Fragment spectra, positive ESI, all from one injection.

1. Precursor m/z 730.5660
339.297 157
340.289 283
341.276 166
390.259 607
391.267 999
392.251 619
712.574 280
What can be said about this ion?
Ion formula probably C41H79NO7P+. The selected precursor is its M+2 isotope peak. It comes off at 22.0 min.

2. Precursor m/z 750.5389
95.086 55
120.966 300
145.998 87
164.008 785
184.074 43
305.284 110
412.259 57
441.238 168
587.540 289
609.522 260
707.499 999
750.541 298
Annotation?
A weak lead: PE O-36:3, C41H78NO7P, [M+Na]+. Another ion of the same compound would help confirm this. (p = 0.54). It comes off at 22.1 min.
Annotated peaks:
- 750.541 C41H78NNaO7P+ precursor
- 707.499 C39H73NaO7P+
- 609.522 C39H70NaO3+
- 441.238 C21H39NaO6P+
- 412.259 C20H40NNaO4P+
- 305.284 C21H37O+
- 164.008 C2H8NNaO4P+
- 145.998 C2H6NNaO3P+
- 95.086 C7H11+

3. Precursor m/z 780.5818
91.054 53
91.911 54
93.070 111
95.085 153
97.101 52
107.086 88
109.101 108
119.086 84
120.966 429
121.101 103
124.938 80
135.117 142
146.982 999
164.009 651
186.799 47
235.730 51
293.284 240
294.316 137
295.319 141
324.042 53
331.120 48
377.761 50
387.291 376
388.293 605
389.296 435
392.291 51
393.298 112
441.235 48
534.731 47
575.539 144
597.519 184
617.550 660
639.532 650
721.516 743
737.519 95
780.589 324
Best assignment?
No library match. Formula: undetermined. Small ions: 135.117 C10H15+, 121.101 C9H13+, 119.086 C9H11+, 109.101 C8H13+, 107.086 C8H11+, 97.101 C7H13+, 95.085 C7H11+, 93.070 C7H9+, 91.054 C7H7+. It comes off at 22.1 min.

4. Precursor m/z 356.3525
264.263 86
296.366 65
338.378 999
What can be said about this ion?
Ion formula C22H46NO2+; adduct and structure open. Much of the strong signal is not assigned to this ion. It comes off at 22.1 min.

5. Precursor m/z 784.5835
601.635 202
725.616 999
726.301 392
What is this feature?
Ion formula probably C42H84NNaO8P+. This scan alone may not settle the call. It comes off at 22.1 min.

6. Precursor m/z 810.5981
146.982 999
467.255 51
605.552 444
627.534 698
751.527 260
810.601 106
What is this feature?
Ion formula probably C44H86NNaO8P+. This scan alone may not settle the call. (p = 0.88). It comes off at 22.3 min.
Annotated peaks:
- 810.601 C44H86NNaO8P+ precursor
- 751.527 C41H77NaO8P+
- 605.552 C39H73O4+
- 467.255 C23H41NaO6P+
- 146.982 C2H5NaO4P+

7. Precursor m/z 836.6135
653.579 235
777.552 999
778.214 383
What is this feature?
Ion formula probably C46H88NNaO8P+. This scan alone may not settle the call. Much of the strong signal is not assigned to this ion. It comes off at 22.3 min.

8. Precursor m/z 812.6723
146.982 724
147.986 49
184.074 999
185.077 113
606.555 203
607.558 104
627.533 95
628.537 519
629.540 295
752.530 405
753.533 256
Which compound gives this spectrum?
Ion formula probably C47H92N2O6P+. The selected precursor is its M+1 isotope peak. It comes off at 22.4 min.

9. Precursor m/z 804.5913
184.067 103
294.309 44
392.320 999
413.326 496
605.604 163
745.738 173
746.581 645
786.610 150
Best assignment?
Ion formula probably C47H83NO7P+. This scan alone may not settle the call. It comes off at 22.5 min.

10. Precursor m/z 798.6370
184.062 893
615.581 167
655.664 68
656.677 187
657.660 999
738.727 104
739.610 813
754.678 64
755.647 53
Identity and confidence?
Ion formula probably C46H89NO7P+. This scan alone may not settle the call. It comes off at 22.6 min.

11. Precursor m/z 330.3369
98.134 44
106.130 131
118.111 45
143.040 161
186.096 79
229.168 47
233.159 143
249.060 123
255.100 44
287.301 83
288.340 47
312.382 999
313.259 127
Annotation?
Ion formula probably C20H44NO2+. Much of the strong signal is not assigned to this ion. It comes off at 22.7 min.

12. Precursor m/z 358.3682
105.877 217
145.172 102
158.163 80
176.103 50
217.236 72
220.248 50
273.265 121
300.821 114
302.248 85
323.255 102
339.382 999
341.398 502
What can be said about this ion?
Ion formula C22H48NO2+; adduct and structure open. It comes off at 22.7 min.

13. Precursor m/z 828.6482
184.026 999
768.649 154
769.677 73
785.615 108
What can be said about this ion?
Ion formula probably C47H91NO8P+. This scan alone may not settle the call. It comes off at 22.8 min.

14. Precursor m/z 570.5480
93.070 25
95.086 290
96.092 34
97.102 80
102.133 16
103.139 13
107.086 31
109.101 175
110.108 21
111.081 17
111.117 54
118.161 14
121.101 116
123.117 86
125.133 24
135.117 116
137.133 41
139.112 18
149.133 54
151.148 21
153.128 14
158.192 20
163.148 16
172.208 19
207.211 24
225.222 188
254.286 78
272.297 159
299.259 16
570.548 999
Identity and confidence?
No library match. Formula candidates: C35H72NO4+ (score 0.18, explains 78%). Small ions: 163.148 C12H19+, 151.148 C11H19+, 149.133 C11H17+, 139.112 C9H15O+, 137.133 C10H17+, 135.117 C10H15+, 125.133 C9H17+, 123.117 C9H15+, 121.101 C9H13+, 111.117 C8H15+, 111.081 C7H11O+, 109.101 C8H13+, 107.086 C8H11+, 97.102 C7H13+, 95.086 C7H11+, 93.070 C7H9+. It comes off at 22.8 min.

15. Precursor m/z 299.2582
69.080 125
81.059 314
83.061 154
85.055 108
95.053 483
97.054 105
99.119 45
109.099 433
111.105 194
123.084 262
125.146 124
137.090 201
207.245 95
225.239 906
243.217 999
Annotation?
Ion formula probably C18H35O3+. Much of the strong signal is not assigned to this ion. It comes off at 22.9 min.

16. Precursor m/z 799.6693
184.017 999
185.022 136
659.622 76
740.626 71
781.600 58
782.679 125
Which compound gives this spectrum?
Ion formula probably C46H92N2O6P+. This scan alone may not settle the call. It comes off at 22.9 min.

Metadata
Species: Homo sapiens
Instrument: LTQ Orbitrap Velos
Material: cells
Treatment: viral protein NSP10 plasmid
Time: 48 h
Strain: HEK293T
Project: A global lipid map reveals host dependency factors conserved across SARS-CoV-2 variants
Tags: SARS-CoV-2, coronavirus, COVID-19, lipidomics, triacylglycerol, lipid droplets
